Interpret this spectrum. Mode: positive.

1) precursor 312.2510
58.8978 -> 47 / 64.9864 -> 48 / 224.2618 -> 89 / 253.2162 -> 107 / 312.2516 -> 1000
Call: Ion formula C16H35NNaO3+; adduct and structure open. This ion alone may not settle the call. Elutes at 3.6 min.

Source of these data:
Listed for the study as a whole: Botrytis cinerea, Bacillus subtilis
Instrument: Q Exactive HF
This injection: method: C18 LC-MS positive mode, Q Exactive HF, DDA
Data set: Botrytis-Bacillus - Interaction
Accession: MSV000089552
